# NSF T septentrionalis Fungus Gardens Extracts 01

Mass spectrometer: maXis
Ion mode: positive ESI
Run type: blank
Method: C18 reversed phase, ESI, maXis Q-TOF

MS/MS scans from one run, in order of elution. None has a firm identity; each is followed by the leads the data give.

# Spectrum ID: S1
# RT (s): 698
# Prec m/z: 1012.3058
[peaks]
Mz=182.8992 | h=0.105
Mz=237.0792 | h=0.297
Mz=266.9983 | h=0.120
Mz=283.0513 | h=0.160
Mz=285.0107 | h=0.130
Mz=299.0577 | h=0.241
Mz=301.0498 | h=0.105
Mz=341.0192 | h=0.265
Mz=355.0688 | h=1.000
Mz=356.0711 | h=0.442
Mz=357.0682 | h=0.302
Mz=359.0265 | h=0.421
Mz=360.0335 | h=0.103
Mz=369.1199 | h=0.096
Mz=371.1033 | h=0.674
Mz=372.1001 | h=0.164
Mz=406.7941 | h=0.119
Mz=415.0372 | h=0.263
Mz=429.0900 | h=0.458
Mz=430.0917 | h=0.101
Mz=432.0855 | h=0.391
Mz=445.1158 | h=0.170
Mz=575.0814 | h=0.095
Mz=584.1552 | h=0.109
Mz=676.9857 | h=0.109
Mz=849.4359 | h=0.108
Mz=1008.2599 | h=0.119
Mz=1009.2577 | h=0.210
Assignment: Likely siloxane background ion. This scan alone may not settle the call.

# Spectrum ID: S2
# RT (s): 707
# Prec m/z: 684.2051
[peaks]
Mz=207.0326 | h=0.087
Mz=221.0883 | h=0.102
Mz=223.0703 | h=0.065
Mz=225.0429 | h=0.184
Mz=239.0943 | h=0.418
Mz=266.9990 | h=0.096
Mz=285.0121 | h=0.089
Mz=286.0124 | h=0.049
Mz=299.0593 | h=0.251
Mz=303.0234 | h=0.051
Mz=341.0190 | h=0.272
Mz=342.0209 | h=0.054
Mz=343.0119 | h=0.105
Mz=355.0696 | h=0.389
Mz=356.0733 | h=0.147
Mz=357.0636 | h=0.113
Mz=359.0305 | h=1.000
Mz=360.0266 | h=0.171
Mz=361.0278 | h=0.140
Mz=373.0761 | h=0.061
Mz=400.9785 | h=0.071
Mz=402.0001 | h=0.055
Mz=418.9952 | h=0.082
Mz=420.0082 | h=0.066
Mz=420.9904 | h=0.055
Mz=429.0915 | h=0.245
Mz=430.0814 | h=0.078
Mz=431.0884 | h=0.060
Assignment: Likely siloxane background ion. This scan alone may not settle the call.

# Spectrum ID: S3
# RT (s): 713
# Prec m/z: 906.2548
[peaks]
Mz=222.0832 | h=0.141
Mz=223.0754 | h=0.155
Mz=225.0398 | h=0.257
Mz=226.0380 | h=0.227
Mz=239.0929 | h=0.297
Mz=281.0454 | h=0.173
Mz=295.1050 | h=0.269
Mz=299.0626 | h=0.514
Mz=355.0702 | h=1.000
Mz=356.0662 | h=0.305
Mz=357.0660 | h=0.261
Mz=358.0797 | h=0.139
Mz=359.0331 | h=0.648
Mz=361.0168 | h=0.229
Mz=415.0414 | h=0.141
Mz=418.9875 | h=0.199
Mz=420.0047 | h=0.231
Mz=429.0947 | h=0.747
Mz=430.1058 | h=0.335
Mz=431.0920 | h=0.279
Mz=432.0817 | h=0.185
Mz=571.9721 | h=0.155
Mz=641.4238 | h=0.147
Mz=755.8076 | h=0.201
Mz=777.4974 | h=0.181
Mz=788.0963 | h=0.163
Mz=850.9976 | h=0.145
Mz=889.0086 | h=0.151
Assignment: Likely siloxane background ion. This scan alone may not settle the call.

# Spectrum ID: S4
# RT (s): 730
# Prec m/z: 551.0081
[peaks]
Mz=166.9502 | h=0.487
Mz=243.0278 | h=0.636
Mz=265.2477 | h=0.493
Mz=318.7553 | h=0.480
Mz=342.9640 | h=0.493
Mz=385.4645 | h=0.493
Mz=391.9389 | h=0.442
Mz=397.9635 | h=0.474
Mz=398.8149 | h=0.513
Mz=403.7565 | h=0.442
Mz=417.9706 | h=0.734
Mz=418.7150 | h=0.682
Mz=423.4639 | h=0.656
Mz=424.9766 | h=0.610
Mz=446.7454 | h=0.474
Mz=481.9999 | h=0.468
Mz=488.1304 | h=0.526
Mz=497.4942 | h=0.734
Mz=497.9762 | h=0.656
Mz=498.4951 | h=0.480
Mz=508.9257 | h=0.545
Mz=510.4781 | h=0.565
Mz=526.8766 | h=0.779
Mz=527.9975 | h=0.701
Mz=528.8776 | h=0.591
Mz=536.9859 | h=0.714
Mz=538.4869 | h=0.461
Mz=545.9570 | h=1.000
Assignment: Likely inorganic or metal-containing ion.

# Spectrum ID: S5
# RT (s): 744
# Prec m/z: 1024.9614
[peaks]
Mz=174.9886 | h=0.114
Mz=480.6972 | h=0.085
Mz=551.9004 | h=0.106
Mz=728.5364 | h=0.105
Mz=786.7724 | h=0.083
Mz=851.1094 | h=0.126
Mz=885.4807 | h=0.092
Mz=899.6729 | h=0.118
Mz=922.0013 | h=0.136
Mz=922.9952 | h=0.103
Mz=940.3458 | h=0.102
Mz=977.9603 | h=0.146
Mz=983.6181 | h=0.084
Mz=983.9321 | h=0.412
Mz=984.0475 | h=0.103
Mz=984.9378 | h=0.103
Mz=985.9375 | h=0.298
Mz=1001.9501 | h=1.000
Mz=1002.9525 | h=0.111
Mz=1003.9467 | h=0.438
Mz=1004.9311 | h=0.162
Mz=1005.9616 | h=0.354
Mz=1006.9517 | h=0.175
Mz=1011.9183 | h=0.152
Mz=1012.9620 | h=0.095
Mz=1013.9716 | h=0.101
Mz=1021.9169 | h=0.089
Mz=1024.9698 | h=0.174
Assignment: Tentative composition C67H126NO5+. Some main peaks are unassigned, so the spectrum may be mixed.

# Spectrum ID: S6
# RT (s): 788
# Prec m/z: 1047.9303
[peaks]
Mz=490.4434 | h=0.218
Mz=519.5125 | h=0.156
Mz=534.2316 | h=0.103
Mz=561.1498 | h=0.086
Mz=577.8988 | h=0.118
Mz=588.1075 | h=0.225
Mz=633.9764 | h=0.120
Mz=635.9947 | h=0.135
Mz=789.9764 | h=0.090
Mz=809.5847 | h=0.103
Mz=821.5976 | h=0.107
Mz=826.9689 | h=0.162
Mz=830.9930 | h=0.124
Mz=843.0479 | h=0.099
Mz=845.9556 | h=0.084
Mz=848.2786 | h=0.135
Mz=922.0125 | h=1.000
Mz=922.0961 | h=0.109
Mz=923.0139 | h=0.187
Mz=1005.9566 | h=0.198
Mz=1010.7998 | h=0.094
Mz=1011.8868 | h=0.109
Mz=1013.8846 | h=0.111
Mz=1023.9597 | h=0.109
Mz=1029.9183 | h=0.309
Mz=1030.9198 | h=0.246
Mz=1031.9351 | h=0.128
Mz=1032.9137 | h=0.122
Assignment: Tentative composition C69H123O6+. Some main peaks are unassigned, so the spectrum may be mixed.
